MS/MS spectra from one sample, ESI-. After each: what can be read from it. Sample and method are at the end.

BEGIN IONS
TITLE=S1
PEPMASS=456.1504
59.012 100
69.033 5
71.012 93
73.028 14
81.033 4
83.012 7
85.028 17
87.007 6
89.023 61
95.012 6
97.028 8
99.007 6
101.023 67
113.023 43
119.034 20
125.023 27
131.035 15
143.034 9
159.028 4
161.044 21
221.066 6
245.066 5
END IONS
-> Likely amygdalin, N#CC(OC1OC(COC2OC(CO)C(O)C(O)C2O)C(O)C(O)C1O)c1ccccc1 or a close isomer (C20H27NO11, [M-H]-). Estimated probability 0.83.
Chance of each structure for C20H27NO11 [M-H]-: amygdalin, N#CC(OC1OC(COC2OC(CO)C(O)C(O)C2O)C(O)C(O)C1O)c1ccccc1: 0.44; N#CC(OC1OC(CO)C(OC2OC(CO)C(O)C(O)C2O)C(O)C1O)c1ccccc1: 0.03; something else: 0.53
Peak assignments: 59.012 C2H3O2-; 69.033 C4H5O-; 71.012 C3H3O2-; 73.028 C3H5O2-; 83.012 C4H3O2-; 85.028 C4H5O2-; 87.007 C3H3O3-; 89.023 C3H5O3-; 95.012 C5H3O2-; 97.028 C5H5O2-; 99.007 C4H3O3-; 101.023 C4H5O3-; 113.023 C5H5O3-; 119.034 C4H7O4-; 125.023 C6H5O3-; 131.035 C8H5NO-•; 143.034 C6H7O4-; 161.044 C6H9O5-

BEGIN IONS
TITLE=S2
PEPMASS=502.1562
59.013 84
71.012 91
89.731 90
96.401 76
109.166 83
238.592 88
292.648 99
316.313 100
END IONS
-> Ion formula probably C21H28NO13-. Some main peaks are unassigned, so the spectrum may be mixed.

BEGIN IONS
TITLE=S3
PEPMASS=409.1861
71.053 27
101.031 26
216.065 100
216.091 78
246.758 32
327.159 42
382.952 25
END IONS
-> Ion formula probably C21H29O8-. This scan alone may not settle the call. Some main peaks are unassigned, so the spectrum may be mixed.

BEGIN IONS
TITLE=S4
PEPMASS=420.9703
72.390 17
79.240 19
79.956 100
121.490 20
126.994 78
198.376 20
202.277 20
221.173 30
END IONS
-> [M-H]- of C19H12Cl2O5S; a weak lead is Chlorophenol red, O=S1(=O)OC(c2ccc(O)c(Cl)c2)(c2ccc(O)c(Cl)c2)c2ccccc21 or something close to it. Estimated probability 0.51.
Chance of each structure for C19H12Cl2O5S [M-H]-: Chlorophenol red, O=S1(=O)OC(c2ccc(O)c(Cl)c2)(c2ccc(O)c(Cl)c2)c2ccccc21: 0.21; O=C1C=CC(=C(c2ccc(O)c(Cl)c2)c2ccccc2S(=O)(=O)O)C=C1Cl: 0.16; something else: 0.63
Peak assignments: 126.994 C6H4ClO-

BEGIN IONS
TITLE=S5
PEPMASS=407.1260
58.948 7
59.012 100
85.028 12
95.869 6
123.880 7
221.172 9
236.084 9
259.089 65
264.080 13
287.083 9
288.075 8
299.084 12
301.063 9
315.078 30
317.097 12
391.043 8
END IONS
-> [M-H]- of C21H25ClO6; a weak lead is Dapagliflozin, CCOc1ccc(Cc2cc(C3OC(CO)C(O)C(O)C3O)ccc2Cl)cc1 or something close to it.

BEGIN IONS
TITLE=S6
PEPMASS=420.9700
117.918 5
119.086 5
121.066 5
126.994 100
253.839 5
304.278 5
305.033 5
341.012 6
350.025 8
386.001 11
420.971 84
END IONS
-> Tentative formulas, best first: C19H11Cl2O5S-, score 0.35. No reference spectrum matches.

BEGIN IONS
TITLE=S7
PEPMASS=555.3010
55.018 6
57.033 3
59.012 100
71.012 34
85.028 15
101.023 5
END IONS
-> Likely CCCCCCCCCCCCOC1OC(CO)C(OC2OC(CO)C(O)C(O)C2O)C(O)C1O or a close isomer (C24H46O11, [M+HCOO]-). Estimated probability 0.77.
Chance of each structure: CCCCCCCCCCCCOC1OC(CO)C(OC2OC(CO)C(O)C(O)C2O)C(O)C1O as [M+HCOO]-: 0.17; CCCCCCCCCCCOC1OC(CO)C(OC2OC(CO)C(O)C(O)C2O)C(O)C1O as [M+CH3COO]-: 0.04; CCCCCCCCCCCCOCC1OC(OC2OC(CO)C(O)C(O)C2O)C(O)C(O)C1O as [M+HCOO]-: 0.04; something else: 0.75
Peak assignments: 55.018 C3H3O-; 59.012 C2H3O2-; 71.012 C3H3O2-; 85.028 C4H5O2-; 101.023 C4H5O3-

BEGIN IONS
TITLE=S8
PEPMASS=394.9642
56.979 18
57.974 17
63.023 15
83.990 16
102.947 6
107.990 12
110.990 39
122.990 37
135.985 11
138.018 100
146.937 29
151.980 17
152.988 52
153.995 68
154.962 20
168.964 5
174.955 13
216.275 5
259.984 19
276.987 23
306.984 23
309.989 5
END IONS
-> [M-H]- of C14H8N2O8S2, probably Ellman's reagent, O=C(O)c1cc(SSc2ccc([N+](=O)[O-])c(C(=O)O)c2)ccc1[N+](=O)[O-].

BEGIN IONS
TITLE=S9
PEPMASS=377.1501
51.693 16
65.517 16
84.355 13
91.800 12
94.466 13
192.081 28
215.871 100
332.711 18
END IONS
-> Ion formula probably C22H21N2O4-. Some main peaks are unassigned, so the spectrum may be mixed.

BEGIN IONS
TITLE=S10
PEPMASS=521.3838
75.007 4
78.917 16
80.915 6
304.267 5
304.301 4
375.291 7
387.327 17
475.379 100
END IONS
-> Ion formula C31H53O6-; adduct and structure open.

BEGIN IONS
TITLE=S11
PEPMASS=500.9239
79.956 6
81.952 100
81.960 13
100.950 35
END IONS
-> Reads as inorganic or metal-containing ion. Estimated probability 0.80.

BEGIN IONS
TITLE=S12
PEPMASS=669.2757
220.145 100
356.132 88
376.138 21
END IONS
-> [M+HCOO]- of C31H35F3N8O3, probably CN(C)CCN(C)C(=O)c1ccc(NC(=O)Nc2ccc(-c3nc(N4CCOCC4)c4ccn(CC(F)(F)F)c4n3)cc2)cc1. Estimated probability 0.75.
Chance of each structure for C31H35F3N8O3 [M+HCOO]-: CN(C)CCN(C)C(=O)c1ccc(NC(=O)Nc2ccc(-c3nc(N4CCOCC4)c4ccn(CC(F)(F)F)c4n3)cc2)cc1: 0.75; something else: 0.25
Peak assignments: 220.145 C9H19FN3O2-; 356.132 C17H18N5O4-

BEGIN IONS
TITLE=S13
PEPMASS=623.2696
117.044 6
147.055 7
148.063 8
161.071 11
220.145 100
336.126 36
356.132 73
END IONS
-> [M-H]- of C31H35F3N8O3; best candidate, uncertain: CN(C)CCN(C)C(=O)c1ccc(NC(=O)Nc2ccc(-c3nc(N4CCOCC4)c4ccn(CC(F)(F)F)c4n3)cc2)cc1. Likely class: Benzene and substituted derivatives. Estimated probability 0.63.
Chance of each structure for C31H35F3N8O3 [M-H]-: CN(C)CCN(C)C(=O)c1ccc(NC(=O)Nc2ccc(-c3nc(N4CCOCC4)c4ccn(CC(F)(F)F)c4n3)cc2)cc1: 0.63; something else: 0.37
Peak assignments: 117.044 C7H5N2-; 220.145 C9H19FN3O2-; 336.126 C12H17F3N5O3-; 356.132 C17H19F3N2O3-•

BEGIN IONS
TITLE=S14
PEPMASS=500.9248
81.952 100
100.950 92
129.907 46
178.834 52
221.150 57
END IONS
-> Reads as inorganic or metal-containing ion. Estimated probability 0.65.
